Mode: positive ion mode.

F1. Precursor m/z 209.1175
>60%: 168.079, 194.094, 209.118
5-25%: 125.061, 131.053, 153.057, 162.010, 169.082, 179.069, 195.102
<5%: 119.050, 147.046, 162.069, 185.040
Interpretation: The ion is C12H17O3+. This scan alone may not settle the call. Confidence 0.96. RT = 314 s.
Ranked candidates for C12H16O3 [M+H]+: Elemicin, C=CCc1cc(OC)c(OC)c(OC)c1: 0.29; gamma-Asarone, C=CCc1cc(OC)c(OC)cc1OC: 0.18; alpha-Asarone, CC=Cc1cc(OC)c(OC)cc1OC: 0.08; none of these: 0.45
Fragment ions: 119.050 C8H7O+ (C4H10O2 lost); 168.079 C9H12O3+•; 179.069 C10H11O3+ (C2H6 lost); 194.094 C11H14O3+•; 195.102 C11H15O3+ (CH2 lost); 209.118 C12H17O3+ (precursor)

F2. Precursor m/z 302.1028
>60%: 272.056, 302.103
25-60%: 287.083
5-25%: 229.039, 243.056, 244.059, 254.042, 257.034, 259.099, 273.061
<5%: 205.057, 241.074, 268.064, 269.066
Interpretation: The ion is C16H16NO5+. RT = 304 s

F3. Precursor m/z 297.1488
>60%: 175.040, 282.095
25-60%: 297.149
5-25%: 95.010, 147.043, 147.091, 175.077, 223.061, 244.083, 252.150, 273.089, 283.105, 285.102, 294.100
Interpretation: Best ion formula, uncertain: C19H21O3+. RT = 290 s

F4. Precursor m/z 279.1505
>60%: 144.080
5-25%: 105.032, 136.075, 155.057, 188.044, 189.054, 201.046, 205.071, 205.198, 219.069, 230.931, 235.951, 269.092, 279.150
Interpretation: C18H19N2O+; most likely C18H18N2O as [M+H]+. No structure assigned. This scan alone may not settle the call. Confidence 0.86. RT = 297 s.
Ranked candidates for C18H18N2O [M+H]+: N-[2-(1H-indol-3-yl)ethyl]-2-phenylacetamide, O=C(Cc1ccccc1)NCCc1c[nH]c2ccccc12: 0.14; none of these: 0.86
Fragment ions: 136.075 C8H10NO+ (C10H9N lost); 144.080 C10H10N+ (C8H9NO lost); 279.150 C18H19N2O+ (precursor)

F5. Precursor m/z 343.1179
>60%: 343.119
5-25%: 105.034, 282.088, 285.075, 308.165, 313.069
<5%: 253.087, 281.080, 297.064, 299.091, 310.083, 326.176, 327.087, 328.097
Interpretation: C19H19O6+; most likely C19H18O6 as [M+H]+. No structure assigned. RT = 318 s

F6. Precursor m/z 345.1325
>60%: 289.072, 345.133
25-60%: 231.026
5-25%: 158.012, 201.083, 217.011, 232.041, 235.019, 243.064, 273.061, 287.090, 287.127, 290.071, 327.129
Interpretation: Best ion formula, uncertain: C19H21O6+. This scan alone may not settle the call. RT = 308 s

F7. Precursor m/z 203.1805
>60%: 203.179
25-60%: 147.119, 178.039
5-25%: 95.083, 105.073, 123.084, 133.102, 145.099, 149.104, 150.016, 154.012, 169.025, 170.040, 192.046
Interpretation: Best ion formula, uncertain: C15H23+. This scan alone may not settle the call. RT = 299 s

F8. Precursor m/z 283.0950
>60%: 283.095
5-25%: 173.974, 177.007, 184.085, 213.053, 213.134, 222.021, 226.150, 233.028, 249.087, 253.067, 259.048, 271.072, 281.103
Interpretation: The ion is C15H16NaO4+. Another ion of the same compound would help confirm this. RT = 308 s

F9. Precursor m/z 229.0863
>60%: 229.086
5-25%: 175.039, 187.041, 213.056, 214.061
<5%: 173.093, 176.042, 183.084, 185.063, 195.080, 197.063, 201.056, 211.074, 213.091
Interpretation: The ion is C14H13O3+. RT = 317 s

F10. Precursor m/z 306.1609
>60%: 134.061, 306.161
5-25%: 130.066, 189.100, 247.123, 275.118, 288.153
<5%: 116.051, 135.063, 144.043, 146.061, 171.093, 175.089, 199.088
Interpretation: Best ion formula, uncertain: C19H20N3O+. This scan alone may not settle the call. Confidence 0.74. RT = 286 s.
Ranked candidates for C19H19N3O [M+H]+: Goshuyuamide I, CNc1ccccc1C(=O)N1CCc2c([nH]c3ccccc23)C1: 0.12; CN1c2ccccc2C(=O)N2CCC3c4ccccc4NC3C21: 0.10; none of these: 0.78
Fragment ions: 130.066 C9H8N+ (C10H12N2O lost); 134.061 C8H8NO+ (C11H12N2 lost); 247.123 C17H15N2+ (C2H5NO lost); 275.118 C18H15N2O+ (CH5N lost)

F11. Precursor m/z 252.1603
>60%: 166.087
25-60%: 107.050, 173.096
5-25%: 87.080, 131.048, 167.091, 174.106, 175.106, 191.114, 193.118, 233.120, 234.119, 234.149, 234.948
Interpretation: Best ion formula, uncertain: C14H22NO3+. This scan alone may not settle the call. Confidence 0.74. RT = 297 s.
Fragment ions: 87.080 C5H11O+ (C9H11NO2 lost); 131.048 C9H7O+ (C5H15NO2 lost); 166.087 C9H12NO2+ (C5H10O lost); 173.096 C12H13O+ (C2H9NO2 lost); 234.149 C14H20NO2+ (H2O lost)

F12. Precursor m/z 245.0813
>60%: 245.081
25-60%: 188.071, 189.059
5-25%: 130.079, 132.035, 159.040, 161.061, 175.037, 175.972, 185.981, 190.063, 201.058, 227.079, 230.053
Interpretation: Best ion formula, uncertain: C14H13O4+. RT = 304 s

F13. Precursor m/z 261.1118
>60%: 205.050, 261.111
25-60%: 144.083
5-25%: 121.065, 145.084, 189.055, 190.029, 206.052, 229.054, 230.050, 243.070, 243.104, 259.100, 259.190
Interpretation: The ion is C15H17O4+. This scan alone may not settle the call. RT = 309 s

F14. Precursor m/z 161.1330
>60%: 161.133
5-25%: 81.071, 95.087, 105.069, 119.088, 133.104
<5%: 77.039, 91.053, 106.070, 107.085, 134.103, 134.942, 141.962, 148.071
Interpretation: The ion is C12H17+. This scan alone may not settle the call. RT = 301 s

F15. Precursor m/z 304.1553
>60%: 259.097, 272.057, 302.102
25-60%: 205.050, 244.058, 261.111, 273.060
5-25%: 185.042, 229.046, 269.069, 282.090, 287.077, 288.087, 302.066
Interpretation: Best ion formula, uncertain: C17H22NO4+. This scan alone may not settle the call. Some main peaks are unassigned, so the spectrum may be mixed. RT = 305 s

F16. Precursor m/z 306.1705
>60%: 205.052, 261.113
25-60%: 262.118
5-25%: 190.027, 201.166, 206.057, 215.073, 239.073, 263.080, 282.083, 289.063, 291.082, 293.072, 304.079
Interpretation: Best ion formula, uncertain: C17H24NO4+. Some main peaks are unassigned, so the spectrum may be mixed. RT = 307 s

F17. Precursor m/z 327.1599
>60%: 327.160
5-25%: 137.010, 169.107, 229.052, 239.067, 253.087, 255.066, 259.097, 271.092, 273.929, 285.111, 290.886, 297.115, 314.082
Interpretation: C20H23O4+; most likely C20H22O4 as [M+H]+. No structure assigned. RT = 301 s

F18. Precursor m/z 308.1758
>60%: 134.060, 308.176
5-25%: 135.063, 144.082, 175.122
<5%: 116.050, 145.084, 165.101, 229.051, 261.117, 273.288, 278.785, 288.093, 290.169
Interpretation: C19H22N3O+; most likely C19H21N3O as [M+H]+. No structure assigned. This scan alone may not settle the call. Confidence 0.85. RT = 310 s.
Ranked candidates for C19H21N3O [M+H]+: Evodiamide, CNc1ccccc1C(=O)N(C)CCc1c[nH]c2ccccc12: 0.16; none of these: 0.84
Fragment ions: 134.060 C8H8NO+ (C11H14N2 lost); 308.176 C19H22N3O+ (precursor)

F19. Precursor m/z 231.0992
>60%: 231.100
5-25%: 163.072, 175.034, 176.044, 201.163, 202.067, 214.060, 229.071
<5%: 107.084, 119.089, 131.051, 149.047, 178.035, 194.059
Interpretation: The ion is C12H16NaO3+. Another ion of the same compound would help confirm this. RT = 313 s

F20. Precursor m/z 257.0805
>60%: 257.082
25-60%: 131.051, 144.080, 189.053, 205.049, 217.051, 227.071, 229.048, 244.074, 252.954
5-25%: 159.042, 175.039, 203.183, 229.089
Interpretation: Best ion formula, uncertain: C15H13O4+. This scan alone may not settle the call. RT = 308 s

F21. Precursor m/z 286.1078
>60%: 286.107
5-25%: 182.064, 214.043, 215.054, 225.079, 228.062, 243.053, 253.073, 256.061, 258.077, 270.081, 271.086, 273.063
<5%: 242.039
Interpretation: [M+H]+ of C16H15NO4; a weak lead is Arborinine, COc1cc2c(c(O)c1OC)c(=O)c1ccccc1n2C or something close to it. RT = 294 s

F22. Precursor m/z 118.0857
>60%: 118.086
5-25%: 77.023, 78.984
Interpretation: Best ion formula, uncertain: C5H12NO2+. RT = 301 s

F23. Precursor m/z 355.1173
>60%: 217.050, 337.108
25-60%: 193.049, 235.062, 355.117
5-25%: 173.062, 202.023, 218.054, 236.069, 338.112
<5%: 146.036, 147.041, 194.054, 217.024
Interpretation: Best ion formula, uncertain: C20H19O6+. This scan alone may not settle the call. Confidence 0.84. RT = 314 s.
Ranked candidates for C20H18O6 [M+H]+: CCOc1cc(C=C2C(=O)OC(C)(c3ccccc3)OC2=O)ccc1O: 0.07; CC(=CCc1c(O)ccc2c1OC(c1ccc(O)cc1)CC2=O)C(=O)O: 0.03; none of these: 0.90
Fragment ions: 193.049 C10H9O4+ (C10H10O2 lost); 217.050 C12H9O4+ (C8H10O2 lost); 337.108 C20H17O5+ (H2O lost); 355.117 C20H19O6+ (precursor)

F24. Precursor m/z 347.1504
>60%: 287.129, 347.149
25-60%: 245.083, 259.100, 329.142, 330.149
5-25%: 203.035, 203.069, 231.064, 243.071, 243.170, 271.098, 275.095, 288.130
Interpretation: The ion is C19H23O6+. This scan alone may not settle the call. RT = 312 s

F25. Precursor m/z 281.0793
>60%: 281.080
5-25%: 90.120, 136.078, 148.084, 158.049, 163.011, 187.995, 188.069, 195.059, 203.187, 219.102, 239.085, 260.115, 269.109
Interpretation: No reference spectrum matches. No formula scored well. RT = 303 s

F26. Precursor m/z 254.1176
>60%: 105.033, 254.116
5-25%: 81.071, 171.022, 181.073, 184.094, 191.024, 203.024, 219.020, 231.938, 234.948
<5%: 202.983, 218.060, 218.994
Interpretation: The ion is C16H16NO2+. This scan alone may not settle the call. Confidence 0.96. RT = 317 s.
Fragment ions: 105.033 C7H5O+ (C9H11NO lost); 254.116 C16H16NO2+ (precursor)

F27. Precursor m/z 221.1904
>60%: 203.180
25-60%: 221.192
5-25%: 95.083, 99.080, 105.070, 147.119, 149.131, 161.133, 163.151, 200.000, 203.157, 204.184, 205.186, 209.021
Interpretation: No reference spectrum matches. Tentative formulas, best first: C15H25O+ 0.87. Under C15H25O+: fragment formulas: 203.180 C15H23+, 161.133 C12H17+, 105.070 C8H9+, 99.080 C6H11O+. Precursor loses H2O to 203.180. RT = 313 s

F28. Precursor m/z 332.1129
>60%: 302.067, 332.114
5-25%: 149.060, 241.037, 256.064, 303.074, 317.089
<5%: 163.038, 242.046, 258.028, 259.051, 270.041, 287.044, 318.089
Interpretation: C17H18NO6+; most likely C17H17NO6 as [M+H]+. No structure assigned. This scan alone may not settle the call. Confidence 0.83. RT = 308 s.
Ranked candidates for C17H17NO6 [M+H]+: 1,6-dihydroxy-3,4,5-trimethoxy-10-methylacridin-9-one, COc1cc(O)c2c(=O)c3ccc(O)c(OC)c3n(C)c2c1OC: 0.05; Citibrasine, COc1c(OC)c(OC)c2c(c1O)c(=O)c1cccc(O)c1n2C: 0.05; none of these: 0.90
Fragment ions: 149.060 C9H9O2+ (C8H9NO4 lost); 241.037 C13H7NO4+•; 302.067 C15H12NO6+ (C2H6 lost); 303.074 C15H13NO6+•; 317.089 C16H15NO6+•; 332.114 C17H18NO6+ (precursor)

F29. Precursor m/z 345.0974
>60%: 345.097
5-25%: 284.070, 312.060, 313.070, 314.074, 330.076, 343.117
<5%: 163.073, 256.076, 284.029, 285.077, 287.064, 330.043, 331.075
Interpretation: The ion is C18H17O7+. RT = 293 s

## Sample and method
Sample origin: Citrus sinensis
Acquired on: maXis 4G
Preparation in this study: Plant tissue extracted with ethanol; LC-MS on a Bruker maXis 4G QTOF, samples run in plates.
Health: Survivor
Hlb disease rating: 2
Material: Roots
Strain: Parson Brown
Genotype: rootstock: Sour Orange
Dataset: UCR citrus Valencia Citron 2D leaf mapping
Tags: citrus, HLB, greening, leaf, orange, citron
